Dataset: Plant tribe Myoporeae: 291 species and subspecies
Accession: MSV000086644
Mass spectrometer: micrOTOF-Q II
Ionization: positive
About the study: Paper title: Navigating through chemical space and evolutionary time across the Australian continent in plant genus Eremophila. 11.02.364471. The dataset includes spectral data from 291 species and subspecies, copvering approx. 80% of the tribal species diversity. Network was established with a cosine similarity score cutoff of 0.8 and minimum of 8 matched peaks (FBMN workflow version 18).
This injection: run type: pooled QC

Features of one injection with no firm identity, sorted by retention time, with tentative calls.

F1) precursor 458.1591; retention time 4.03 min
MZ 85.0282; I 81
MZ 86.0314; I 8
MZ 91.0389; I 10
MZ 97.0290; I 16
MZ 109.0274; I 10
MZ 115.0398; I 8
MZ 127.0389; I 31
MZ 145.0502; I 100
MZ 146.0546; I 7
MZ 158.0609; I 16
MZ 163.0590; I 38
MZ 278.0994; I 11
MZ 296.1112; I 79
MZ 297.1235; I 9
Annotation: Likely amygdalin, N#CC(OC1OC(COC2OC(CO)C(O)C(O)C2O)C(O)C(O)C1O)c1ccccc1 or a close isomer (C20H27NO11, [M+H]+). This scan alone may not settle the call. Confidence 0.80.
Peak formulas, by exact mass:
296.1112: C14H18NO6+
163.0590: C6H11O5+
158.0609: C10H8NO+
145.0502: C6H9O4+
127.0389: C6H7O3+
115.0398: C5H7O3+
109.0274: C6H5O2+
97.0290: C5H5O2+
91.0389: C3H7O3+
85.0282: C4H5O2+
Chance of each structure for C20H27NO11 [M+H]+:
0.17 amygdalin, N#CC(OC1OC(COC2OC(CO)C(O)C(O)C2O)C(O)C(O)C1O)c1ccccc1
0.83 not listed

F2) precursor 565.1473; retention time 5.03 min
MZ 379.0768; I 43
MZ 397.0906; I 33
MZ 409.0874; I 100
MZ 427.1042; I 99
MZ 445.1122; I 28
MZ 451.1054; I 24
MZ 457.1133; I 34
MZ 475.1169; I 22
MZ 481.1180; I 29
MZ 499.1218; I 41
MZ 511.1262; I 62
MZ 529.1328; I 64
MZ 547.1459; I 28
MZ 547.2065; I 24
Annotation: Ion C26H29O14+, likely [M+H]+ of C26H28O14; structure open. Likely class: Flavonoids. This scan alone may not settle the call. Confidence 0.91.
Peak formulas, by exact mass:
547.1459: C26H27O13+
529.1328: C26H25O12+
511.1262: C26H23O11+
499.1218: C25H23O11+
481.1180: C25H21O10+
457.1133: C23H21O10+
445.1122: C22H21O10+
397.0906: C21H17O8+

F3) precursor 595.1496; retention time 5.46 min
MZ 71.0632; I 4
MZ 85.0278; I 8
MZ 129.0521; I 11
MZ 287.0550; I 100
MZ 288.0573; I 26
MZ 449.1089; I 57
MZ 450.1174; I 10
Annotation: Ion C30H27O13+, likely [M+H]+ of C30H26O13; structure open. Confidence 0.73.
Peak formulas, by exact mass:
449.1089: C21H21O11+
287.0550: C15H11O6+
85.0278: C4H5O2+
Chance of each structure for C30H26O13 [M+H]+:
0.10 Tiliroside, O=C(C=Cc1ccc(O)cc1)OCC1OC(Oc2c(-c3ccc(O)cc3)oc3cc(O)cc(O)c3c2=O)C(O)C(O)C1O
0.05 buddlenoid A, O=C(C=Cc1ccc(O)cc1)OCC1OC(Oc2cc(O)c3c(=O)c(O)c(-c4ccc(O)cc4)oc3c2)C(O)C(O)C1O
0.04 O=C(C=Cc1ccc(O)cc1)OCC1OC(Oc2cc3c(O)cc(=O)cc-3oc2-c2ccc(O)c(O)c2)C(O)C(O)C1O
0.03 7-O-(4-Hydroxycinnamoyl) astragalin, O=C(C=Cc1ccc(O)cc1)Oc1cc(O)c2c(=O)c(OC3OC(CO)C(O)C(O)C3O)c(-c3ccc(O)cc3)oc2c1
0.78 not listed

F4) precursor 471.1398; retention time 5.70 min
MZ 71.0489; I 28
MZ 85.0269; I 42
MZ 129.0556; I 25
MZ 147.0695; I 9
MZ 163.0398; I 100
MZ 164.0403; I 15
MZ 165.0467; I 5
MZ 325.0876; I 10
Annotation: Reads as metal adduct ion. Confidence 0.58.

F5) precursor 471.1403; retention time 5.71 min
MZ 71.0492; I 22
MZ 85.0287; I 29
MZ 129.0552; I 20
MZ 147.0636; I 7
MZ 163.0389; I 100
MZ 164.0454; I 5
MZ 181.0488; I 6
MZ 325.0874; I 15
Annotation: Reads as metal adduct ion. Confidence 0.58.

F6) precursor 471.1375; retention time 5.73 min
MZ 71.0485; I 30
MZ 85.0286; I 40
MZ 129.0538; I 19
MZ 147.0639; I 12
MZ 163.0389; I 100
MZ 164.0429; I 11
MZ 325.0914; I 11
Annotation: Reads as metal adduct ion. Confidence 0.58.

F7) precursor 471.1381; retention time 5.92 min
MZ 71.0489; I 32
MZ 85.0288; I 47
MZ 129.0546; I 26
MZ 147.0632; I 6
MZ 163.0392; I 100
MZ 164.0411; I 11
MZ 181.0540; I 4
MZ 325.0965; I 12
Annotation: Reads as metal adduct ion. Confidence 0.58.

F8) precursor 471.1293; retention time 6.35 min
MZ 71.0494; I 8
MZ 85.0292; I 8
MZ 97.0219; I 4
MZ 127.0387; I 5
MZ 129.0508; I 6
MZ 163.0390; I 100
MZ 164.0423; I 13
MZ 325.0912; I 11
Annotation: Reads as metal adduct ion. Confidence 0.58.

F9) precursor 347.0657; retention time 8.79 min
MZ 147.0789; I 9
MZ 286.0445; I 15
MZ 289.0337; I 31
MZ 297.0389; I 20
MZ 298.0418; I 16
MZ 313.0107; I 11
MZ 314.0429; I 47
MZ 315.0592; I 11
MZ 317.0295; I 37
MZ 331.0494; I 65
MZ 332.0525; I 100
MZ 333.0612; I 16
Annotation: Reads as metal adduct ion. Confidence 0.75.

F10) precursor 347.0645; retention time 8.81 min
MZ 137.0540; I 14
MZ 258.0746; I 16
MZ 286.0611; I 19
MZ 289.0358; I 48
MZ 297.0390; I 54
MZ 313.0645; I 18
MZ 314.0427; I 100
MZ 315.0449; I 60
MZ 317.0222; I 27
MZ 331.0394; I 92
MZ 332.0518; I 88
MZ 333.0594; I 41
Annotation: Reads as metal adduct ion. Confidence 0.75.

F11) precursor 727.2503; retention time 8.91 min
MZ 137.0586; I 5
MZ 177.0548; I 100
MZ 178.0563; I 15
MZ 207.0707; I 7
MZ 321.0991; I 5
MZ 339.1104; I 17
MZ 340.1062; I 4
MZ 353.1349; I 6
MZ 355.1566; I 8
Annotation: Tentative composition C33H43O18+. Confidence 0.68.
Peak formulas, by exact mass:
339.1104: C16H19O8+
177.0548: C10H9O3+
137.0586: C8H9O2+

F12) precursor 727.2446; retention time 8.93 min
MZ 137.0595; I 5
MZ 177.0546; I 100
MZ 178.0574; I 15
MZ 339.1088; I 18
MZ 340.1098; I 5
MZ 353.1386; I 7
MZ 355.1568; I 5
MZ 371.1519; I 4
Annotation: Tentative composition C33H43O18+. Confidence 0.68.
Peak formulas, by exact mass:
353.1386: C21H21O5+
339.1088: C16H19O8+
177.0546: C10H9O3+
137.0595: C8H9O2+

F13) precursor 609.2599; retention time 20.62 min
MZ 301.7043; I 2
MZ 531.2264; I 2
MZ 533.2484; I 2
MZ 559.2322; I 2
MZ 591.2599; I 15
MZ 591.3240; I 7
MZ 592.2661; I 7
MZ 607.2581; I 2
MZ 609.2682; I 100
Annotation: Tentative composition C32H42NaO10+. This scan alone may not settle the call. Confidence 0.73.
Peak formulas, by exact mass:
609.2682: C32H42NaO10+ precursor
591.2599: C32H40NaO9+
531.2264: C28H35O10+

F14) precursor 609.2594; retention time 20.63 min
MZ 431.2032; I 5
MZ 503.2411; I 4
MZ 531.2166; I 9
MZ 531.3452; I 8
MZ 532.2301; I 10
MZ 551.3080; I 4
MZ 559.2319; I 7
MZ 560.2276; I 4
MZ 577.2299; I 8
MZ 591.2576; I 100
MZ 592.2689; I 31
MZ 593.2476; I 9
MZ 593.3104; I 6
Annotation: Tentative composition C32H42NaO10+. This scan alone may not settle the call. Confidence 0.71.
Peak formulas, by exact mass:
591.2576: C32H40NaO9+
531.2166: C26H36NaO10+

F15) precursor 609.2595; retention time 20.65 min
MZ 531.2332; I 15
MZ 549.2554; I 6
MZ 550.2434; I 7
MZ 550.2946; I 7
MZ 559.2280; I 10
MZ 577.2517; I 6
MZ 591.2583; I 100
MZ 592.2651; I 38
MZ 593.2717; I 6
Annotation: Tentative composition C32H42NaO10+. This scan alone may not settle the call. Confidence 0.67.
Peak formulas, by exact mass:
591.2583: C32H40NaO9+

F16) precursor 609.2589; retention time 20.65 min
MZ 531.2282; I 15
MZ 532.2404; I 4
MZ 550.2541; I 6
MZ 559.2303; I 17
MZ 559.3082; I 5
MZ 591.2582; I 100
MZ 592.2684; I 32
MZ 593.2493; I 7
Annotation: Tentative composition C32H42NaO10+. This scan alone may not settle the call. Confidence 0.68.
Peak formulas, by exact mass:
591.2582: C32H40NaO9+
531.2282: C28H35O10+

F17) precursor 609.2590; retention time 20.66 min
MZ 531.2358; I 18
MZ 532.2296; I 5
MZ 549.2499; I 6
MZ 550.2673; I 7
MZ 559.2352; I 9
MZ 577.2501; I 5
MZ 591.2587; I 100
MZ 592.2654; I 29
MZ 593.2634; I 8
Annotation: Tentative composition C32H42NaO10+. This scan alone may not settle the call. Confidence 0.67.
Peak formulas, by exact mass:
591.2587: C32H40NaO9+

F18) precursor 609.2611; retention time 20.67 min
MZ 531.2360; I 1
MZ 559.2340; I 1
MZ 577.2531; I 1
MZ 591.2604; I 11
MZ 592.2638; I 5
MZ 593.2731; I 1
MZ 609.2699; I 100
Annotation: Tentative composition C32H42NaO10+. This scan alone may not settle the call. Confidence 0.69.
Peak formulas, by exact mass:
609.2699: C32H42NaO10+ precursor
591.2604: C32H40NaO9+

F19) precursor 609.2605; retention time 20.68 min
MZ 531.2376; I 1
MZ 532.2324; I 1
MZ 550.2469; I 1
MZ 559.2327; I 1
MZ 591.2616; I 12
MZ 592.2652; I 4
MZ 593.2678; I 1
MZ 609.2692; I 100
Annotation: Tentative composition C32H42NaO10+. This scan alone may not settle the call. Confidence 0.65.
Peak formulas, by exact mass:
609.2692: C32H42NaO10+ precursor
591.2616: C32H40NaO9+

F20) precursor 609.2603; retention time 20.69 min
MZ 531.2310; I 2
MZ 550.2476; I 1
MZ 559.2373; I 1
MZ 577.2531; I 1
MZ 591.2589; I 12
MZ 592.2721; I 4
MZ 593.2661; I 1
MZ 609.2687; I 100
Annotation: Tentative composition C32H42NaO10+. This scan alone may not settle the call. Confidence 0.67.
Peak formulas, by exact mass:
609.2687: C32H42NaO10+ precursor
591.2589: C32H40NaO9+

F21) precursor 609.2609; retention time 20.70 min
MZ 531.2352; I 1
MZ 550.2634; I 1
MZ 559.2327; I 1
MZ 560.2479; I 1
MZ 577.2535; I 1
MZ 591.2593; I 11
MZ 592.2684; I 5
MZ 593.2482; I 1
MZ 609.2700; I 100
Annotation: Tentative composition C32H42NaO10+. This scan alone may not settle the call. Confidence 0.63.
Peak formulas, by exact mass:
609.2700: C32H42NaO10+ precursor
591.2593: C32H40NaO9+

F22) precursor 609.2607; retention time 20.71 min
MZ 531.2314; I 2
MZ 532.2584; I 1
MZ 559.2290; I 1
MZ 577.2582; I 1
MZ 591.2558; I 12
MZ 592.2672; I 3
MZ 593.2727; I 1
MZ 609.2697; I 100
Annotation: Tentative composition C32H42NaO10+. This scan alone may not settle the call. Confidence 0.60.
Peak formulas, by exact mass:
609.2697: C32H42NaO10+ precursor
591.2558: C32H40NaO9+

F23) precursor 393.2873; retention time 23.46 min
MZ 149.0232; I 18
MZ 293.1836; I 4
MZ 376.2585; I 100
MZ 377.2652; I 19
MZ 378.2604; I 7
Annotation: Tentative composition C21H37N4O3+. Confidence 0.64.
Peak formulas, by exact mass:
376.2585: C21H34N3O3+
293.1836: C16H25N2O3+
149.0232: C8H5O3+
Chance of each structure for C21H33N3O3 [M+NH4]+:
0.25 CC(C)(C)C(=O)Nc1cc(NC(=O)C(C)(C)C)cc(NC(=O)C(C)(C)C)c1
0.75 not listed

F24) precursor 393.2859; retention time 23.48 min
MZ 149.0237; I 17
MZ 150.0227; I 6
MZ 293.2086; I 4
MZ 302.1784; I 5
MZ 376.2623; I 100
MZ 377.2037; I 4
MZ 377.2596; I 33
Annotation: Tentative composition C21H37N4O3+. Confidence 0.64.
Peak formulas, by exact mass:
376.2623: C21H34N3O3+
293.2086: C18H29O3+
149.0237: C8H5O3+
Chance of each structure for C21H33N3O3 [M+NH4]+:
0.25 CC(C)(C)C(=O)Nc1cc(NC(=O)C(C)(C)C)cc(NC(=O)C(C)(C)C)c1
0.75 not listed

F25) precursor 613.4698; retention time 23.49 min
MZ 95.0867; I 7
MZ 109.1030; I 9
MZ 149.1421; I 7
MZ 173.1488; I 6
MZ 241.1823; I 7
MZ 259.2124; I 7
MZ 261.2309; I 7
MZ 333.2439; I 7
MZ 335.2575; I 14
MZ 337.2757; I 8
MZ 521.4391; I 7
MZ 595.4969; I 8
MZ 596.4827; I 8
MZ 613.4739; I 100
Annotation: Tentative composition C35H65O8+. This scan alone may not settle the call.

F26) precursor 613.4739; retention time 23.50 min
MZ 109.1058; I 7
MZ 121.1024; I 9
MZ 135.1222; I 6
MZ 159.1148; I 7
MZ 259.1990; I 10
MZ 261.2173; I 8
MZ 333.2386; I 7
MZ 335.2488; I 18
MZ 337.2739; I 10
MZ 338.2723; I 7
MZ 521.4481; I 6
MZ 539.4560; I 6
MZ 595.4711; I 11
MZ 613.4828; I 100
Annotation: Composition C39H65O5+; not identified further. This scan alone may not settle the call.

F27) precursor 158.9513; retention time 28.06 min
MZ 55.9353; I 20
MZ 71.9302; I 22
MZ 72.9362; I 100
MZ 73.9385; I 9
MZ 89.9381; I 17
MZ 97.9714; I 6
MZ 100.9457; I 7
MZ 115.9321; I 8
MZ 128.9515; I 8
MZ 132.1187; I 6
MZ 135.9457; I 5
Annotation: Reads as inorganic or metal-containing ion. Confidence 0.80.
